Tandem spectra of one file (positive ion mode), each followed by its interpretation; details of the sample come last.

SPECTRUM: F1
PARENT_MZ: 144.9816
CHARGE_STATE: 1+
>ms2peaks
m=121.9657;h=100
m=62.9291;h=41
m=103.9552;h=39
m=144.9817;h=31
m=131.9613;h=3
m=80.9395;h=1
Likely inorganic or metal-containing ion. Estimated probability 0.80. Retention time: 5.0 min.

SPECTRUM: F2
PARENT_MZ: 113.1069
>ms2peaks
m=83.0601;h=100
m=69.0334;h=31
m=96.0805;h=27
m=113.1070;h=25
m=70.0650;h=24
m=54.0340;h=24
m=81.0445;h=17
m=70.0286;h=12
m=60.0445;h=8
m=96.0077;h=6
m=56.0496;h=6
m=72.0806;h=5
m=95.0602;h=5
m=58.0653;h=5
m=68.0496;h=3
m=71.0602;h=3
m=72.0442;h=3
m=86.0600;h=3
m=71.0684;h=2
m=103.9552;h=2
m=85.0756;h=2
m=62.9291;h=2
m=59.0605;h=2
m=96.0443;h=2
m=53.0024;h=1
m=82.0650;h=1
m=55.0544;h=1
C6H13N2+; most likely C6H12N2 as [M+H]+. No structure assigned. Estimated probability 0.88. Retention time: 5.2 min.
Peaks: 54.0340 C3H4N+ | 56.0496 C3H6N+ | 58.0653 C3H8N+ | 70.0650 C4H8N+ | 72.0806 C4H10N+ | 83.0601 C4H7N2+ | 96.0805 C6H10N+ | 113.1070 precursor

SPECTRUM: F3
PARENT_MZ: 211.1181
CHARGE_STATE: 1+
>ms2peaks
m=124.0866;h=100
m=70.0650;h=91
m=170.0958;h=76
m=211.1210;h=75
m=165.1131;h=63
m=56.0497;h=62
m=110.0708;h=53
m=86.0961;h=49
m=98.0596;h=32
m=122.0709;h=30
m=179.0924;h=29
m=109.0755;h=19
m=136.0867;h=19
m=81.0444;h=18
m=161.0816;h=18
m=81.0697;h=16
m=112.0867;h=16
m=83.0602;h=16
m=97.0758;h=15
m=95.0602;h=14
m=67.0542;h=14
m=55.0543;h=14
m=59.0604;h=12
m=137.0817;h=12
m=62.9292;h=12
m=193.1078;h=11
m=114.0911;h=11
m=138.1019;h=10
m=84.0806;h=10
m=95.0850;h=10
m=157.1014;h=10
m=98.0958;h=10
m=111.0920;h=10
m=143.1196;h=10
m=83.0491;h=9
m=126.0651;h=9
Losses from the precursor: H2O to 193.1078, CH4O to 179.0924, CH2O2 to 165.1131, C2H5NO2 to 136.0867. By mass alone: 165.1131 C8H13N4+, 138.1019 C7H12N3+, 137.0817 C6H9N4+, 136.0867 C7H10N3+, 124.0866 C6H10N3+, 122.0709 C6H8N3+, 114.0911 C6H12NO+, 112.0867 C5H10N3+, 110.0708 C5H8N3+, 109.0755 C6H9N2+, 98.0958 C6H12N+, 98.0596 C5H8NO+, 97.0758 C5H9N2+, 95.0850 C7H11+, 95.0602 C5H7N2+, 86.0961 C5H12N+, 84.0806 C5H10N+, 83.0602 C4H7N2+, 81.0444 C4H5N2+, 70.0650 C4H8N+, 59.0604 C2H7N2+, 56.0497 C3H6N+. Possible markers: 110.0708 (histidine immonium), 86.0961 (leucine or isoleucine immonium), 70.0650 (proline immonium). No formula scored well. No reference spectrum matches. Retention time: 5.1 min.

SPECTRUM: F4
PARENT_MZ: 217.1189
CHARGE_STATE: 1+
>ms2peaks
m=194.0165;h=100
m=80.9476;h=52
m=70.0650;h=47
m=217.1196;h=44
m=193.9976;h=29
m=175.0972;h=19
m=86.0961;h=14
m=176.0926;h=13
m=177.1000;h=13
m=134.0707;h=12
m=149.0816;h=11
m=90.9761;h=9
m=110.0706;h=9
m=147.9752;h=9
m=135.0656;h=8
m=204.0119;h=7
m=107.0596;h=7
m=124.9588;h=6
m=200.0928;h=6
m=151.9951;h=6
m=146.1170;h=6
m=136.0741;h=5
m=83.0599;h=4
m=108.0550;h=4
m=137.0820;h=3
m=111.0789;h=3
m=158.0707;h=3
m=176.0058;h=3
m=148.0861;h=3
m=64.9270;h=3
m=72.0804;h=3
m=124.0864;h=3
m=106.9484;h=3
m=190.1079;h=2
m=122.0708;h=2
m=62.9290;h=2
Tentative composition C10H13N6+. Another ion of the same compound would help confirm this. Retention time: 5.0 min.

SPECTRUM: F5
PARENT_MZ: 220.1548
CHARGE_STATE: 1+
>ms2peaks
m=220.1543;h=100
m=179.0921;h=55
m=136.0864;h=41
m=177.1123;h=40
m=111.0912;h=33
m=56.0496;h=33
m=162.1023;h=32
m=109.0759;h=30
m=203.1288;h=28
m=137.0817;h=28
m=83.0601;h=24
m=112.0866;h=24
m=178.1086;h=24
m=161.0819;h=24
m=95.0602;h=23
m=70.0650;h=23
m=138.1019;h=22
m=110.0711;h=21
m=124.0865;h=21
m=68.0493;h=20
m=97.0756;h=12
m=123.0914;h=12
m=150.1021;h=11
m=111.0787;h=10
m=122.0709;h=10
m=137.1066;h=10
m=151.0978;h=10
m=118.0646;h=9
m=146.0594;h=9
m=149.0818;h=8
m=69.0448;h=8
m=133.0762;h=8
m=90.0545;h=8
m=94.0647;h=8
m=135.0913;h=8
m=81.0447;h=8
C11H18N5+; most likely C11H17N5 as [M+H]+. No structure assigned. Estimated probability 0.76. Retention time: 5.0 min.
Peaks: 56.0496 C3H6N+ | 68.0493 C4H6N+ | 69.0448 C3H5N2+ | 70.0650 C4H8N+ | 81.0447 C4H5N2+ | 83.0601 C4H7N2+ | 94.0647 C6H8N+ | 95.0602 C5H7N2+ | 97.0756 C5H9N2+ | 109.0759 C6H9N2+ | 110.0711 C5H8N3+ | 111.0912 C6H11N2+ | 112.0866 C5H10N3+ | 118.0646 C8H8N+ | 122.0709 C6H8N3+ | 123.0914 C7H11N2+ | 124.0865 C6H10N3+ | 133.0762 C8H9N2+ | 135.0913 C8H11N2+ | 136.0864 C7H10N3+ | 137.0817 C6H9N4+ | 137.1066 C8H13N2+ | 138.1019 C7H12N3+ | 149.0818 C7H9N4+ | 150.1021 C8H12N3+ | 151.0978 C7H11N4+ | 161.0819 C8H9N4+ | 162.1023 C9H12N3+ | 178.1086 C8H12N5+ | 203.1288 C11H15N4+ | 220.1543 precursor

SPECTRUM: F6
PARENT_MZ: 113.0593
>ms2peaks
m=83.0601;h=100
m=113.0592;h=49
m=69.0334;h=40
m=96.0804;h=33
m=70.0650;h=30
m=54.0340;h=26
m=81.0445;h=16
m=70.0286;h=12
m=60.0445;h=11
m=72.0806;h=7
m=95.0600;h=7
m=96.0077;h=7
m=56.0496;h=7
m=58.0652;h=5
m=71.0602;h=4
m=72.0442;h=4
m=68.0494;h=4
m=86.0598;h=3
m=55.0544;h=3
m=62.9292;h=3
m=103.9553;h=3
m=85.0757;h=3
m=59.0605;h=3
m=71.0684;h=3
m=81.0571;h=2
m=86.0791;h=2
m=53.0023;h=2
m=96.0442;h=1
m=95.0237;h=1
By mass alone: 83.0601 C4H7N2+, 81.0445 C4H5N2+, 70.0286 C3H4NO+, 69.0334 C4H5O+, 56.0496 C3H6N+, 54.0340 C3H4N+. No formula scored well. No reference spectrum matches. Retention time: 5.0 min.

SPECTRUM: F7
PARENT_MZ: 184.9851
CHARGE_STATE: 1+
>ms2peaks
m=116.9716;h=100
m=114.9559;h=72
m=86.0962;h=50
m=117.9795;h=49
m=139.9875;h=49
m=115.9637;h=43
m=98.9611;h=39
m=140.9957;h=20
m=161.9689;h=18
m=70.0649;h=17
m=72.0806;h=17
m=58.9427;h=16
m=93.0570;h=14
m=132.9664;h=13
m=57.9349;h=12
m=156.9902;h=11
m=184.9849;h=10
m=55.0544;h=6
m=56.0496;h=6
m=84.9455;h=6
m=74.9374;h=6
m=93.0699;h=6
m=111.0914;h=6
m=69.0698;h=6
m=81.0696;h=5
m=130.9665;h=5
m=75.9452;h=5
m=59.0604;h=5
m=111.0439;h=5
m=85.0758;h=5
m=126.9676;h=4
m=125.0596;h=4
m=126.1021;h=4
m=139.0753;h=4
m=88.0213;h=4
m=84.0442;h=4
Likely inorganic or metal-containing ion. Estimated probability 0.80. Retention time: 5.1 min.

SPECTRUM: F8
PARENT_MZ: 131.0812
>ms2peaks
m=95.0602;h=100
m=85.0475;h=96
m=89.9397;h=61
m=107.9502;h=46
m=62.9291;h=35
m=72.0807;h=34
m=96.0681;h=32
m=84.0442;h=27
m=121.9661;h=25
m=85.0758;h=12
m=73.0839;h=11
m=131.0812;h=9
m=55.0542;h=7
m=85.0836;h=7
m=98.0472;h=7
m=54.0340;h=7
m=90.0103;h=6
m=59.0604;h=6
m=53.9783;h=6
Tentative composition C5H11N2O2+. Retention time: 5.1 min.

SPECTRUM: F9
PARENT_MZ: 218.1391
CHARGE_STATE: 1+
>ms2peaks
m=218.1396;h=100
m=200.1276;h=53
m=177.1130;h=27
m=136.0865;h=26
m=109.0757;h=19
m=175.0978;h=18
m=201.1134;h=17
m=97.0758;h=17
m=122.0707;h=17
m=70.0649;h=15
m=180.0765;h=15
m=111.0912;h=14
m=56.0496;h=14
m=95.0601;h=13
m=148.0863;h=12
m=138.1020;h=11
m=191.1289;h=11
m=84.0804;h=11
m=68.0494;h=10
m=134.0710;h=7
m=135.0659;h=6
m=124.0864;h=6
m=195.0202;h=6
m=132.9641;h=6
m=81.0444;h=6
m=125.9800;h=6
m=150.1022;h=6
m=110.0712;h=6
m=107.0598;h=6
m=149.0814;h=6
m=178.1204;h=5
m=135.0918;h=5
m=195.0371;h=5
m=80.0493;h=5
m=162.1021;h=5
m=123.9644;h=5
Composition C11H16N5+; not identified further. A better scan would help confirm this. Estimated probability 0.93. Retention time: 5.1 min.
Peaks: 56.0496 C3H6N+ | 68.0494 C4H6N+ | 70.0649 C4H8N+ | 80.0493 C5H6N+ | 81.0444 C4H5N2+ | 84.0804 C5H10N+ | 95.0601 C5H7N2+ | 97.0758 C5H9N2+ | 107.0598 C6H7N2+ | 109.0757 C6H9N2+ | 110.0712 C5H8N3+ | 111.0912 C6H11N2+ | 122.0707 C6H8N3+ | 124.0864 C6H10N3+ | 134.0710 C7H8N3+ | 135.0659 C6H7N4+ | 135.0918 C8H11N2+ | 136.0865 C7H10N3+ | 138.1020 C7H12N3+ | 148.0863 C8H10N3+ | 149.0814 C7H9N4+ | 150.1022 C8H12N3+ | 162.1021 C9H12N3+ | 175.0978 C9H11N4+ | 178.1204 C9H14N4+• | 191.1289 C10H15N4+ | 201.1134 C11H13N4+ | 218.1396 precursor

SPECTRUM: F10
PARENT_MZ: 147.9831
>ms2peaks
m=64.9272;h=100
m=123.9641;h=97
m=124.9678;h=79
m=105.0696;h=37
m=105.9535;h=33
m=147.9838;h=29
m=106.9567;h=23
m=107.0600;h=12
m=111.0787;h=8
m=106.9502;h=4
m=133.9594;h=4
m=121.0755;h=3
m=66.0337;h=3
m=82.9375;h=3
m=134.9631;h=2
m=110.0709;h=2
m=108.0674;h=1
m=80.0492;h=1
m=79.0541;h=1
Likely inorganic or metal-containing ion. Estimated probability 0.80. Retention time: 5.1 min.

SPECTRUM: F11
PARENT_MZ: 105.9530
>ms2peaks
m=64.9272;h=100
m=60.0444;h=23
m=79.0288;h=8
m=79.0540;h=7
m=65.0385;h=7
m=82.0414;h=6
No formula scored well. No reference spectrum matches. Retention time: 5.0 min.

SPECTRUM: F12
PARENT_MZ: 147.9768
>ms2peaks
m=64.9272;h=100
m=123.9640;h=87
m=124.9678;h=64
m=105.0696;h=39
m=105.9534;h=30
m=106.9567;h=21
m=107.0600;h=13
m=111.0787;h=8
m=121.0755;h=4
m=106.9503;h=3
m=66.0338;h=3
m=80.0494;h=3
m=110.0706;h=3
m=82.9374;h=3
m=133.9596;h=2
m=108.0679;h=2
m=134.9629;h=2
Likely inorganic or metal-containing ion. Estimated probability 0.80. Retention time: 4.9 min.

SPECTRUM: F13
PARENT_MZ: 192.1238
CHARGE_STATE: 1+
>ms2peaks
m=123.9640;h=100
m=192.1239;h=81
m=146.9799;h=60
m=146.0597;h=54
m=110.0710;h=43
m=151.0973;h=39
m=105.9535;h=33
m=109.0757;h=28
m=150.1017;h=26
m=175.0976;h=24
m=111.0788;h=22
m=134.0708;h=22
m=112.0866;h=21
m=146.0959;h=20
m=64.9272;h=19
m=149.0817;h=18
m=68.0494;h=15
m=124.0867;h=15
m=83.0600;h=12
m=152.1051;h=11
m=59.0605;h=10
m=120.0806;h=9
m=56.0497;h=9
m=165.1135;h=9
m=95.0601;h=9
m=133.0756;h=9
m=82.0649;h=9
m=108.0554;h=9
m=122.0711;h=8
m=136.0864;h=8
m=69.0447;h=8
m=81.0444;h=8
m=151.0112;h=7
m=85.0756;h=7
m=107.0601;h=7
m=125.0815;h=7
Tentative composition C9H14N5+. Estimated probability 0.57. Retention time: 5.2 min.
Peaks: 56.0497 C3H6N+ | 59.0605 C2H7N2+ | 68.0494 C4H6N+ | 69.0447 C3H5N2+ | 81.0444 C4H5N2+ | 82.0649 C5H8N+ | 83.0600 C4H7N2+ | 85.0756 C4H9N2+ | 95.0601 C5H7N2+ | 107.0601 C6H7N2+ | 108.0554 C5H6N3+ | 109.0757 C6H9N2+ | 110.0710 C5H8N3+ | 112.0866 C5H10N3+ | 122.0711 C6H8N3+ | 124.0867 C6H10N3+ | 125.0815 C5H9N4+ | 133.0756 C8H9N2+ | 134.0708 C7H8N3+ | 136.0864 C7H10N3+ | 149.0817 C7H9N4+ | 150.1017 C8H12N3+ | 151.0973 C7H11N4+ | 152.1051 C7H12N4+• | 165.1135 C8H13N4+ | 175.0976 C9H11N4+ | 192.1239 precursor

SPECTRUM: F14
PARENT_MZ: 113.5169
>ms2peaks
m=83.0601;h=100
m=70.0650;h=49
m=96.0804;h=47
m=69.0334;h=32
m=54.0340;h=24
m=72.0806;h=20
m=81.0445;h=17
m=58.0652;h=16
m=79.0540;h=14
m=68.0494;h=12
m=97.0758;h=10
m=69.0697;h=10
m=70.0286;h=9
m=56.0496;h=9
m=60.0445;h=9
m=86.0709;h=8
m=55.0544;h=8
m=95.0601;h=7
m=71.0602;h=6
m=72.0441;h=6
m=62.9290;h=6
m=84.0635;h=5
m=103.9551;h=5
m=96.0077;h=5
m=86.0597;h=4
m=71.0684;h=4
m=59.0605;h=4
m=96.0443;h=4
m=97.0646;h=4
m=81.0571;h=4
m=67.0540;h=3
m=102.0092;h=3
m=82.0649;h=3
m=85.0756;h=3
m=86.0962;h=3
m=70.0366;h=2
No formula scored well. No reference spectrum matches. Retention time: 5.0 min.

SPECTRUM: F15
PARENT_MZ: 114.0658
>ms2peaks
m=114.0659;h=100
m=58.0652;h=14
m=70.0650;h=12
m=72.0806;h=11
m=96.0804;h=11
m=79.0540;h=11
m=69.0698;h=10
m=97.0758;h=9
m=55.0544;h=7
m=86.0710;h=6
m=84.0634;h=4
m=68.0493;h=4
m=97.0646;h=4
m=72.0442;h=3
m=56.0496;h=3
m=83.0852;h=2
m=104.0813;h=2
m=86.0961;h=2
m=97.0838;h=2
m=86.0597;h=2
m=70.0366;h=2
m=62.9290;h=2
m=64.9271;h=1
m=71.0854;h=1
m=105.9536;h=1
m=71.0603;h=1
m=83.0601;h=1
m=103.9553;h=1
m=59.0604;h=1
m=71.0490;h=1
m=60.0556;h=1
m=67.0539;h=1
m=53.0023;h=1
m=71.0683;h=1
Composition C4H8N3O+; not identified further. Retention time: 5.0 min.

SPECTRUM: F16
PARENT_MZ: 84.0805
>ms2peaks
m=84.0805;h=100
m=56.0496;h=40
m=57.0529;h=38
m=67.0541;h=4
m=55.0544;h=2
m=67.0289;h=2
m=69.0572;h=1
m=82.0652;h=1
C5H10N+; most likely C5H9N as [M+H]+. No structure assigned. Estimated probability 0.75. Retention time: 5.0 min.
Peaks: 55.0544 C4H7+ | 56.0496 C3H6N+ | 67.0541 C5H7+ | 84.0805 precursor

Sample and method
Source: Mus musculus
Acquired on: Q Exactive
Method: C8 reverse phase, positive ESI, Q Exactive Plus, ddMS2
Material: stomach tissue
Project: Mice GIMap Stomach Positive
Accession: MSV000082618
